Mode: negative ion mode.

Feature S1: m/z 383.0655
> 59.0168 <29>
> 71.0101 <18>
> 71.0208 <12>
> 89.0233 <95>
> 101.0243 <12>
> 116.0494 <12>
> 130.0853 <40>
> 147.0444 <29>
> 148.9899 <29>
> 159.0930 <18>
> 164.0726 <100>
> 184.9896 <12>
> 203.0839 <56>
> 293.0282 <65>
Fragments with one fitting formula: 101.0243 C4H5O3-, 89.0233 C3H5O3-. Possible markers: 89.0233 (lactate). Formula: undetermined. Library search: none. Eluted at 4.3 min.

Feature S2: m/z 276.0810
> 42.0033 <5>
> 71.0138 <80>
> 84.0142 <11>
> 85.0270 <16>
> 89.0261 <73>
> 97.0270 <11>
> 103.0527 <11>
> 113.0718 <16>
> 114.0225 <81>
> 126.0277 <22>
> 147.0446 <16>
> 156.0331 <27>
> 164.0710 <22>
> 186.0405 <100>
Fragments with one fitting formula: 71.0138 C3H3O2-. Formula: undetermined. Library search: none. Eluted at 4.3 min.

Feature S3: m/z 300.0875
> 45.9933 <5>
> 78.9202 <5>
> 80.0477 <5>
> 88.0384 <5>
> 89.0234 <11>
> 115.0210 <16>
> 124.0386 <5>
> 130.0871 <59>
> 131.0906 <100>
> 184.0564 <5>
Tentative composition C10H19ClNO7-. This ion alone may not settle the call. Much of the strong signal is not assigned to this ion. The spectrum may be mixed. Eluted at 4.3 min.

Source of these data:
Organism or sample type: Homo sapiens
Mass spectrometer: ABI Sciex 6600 TripleTOF
Sample: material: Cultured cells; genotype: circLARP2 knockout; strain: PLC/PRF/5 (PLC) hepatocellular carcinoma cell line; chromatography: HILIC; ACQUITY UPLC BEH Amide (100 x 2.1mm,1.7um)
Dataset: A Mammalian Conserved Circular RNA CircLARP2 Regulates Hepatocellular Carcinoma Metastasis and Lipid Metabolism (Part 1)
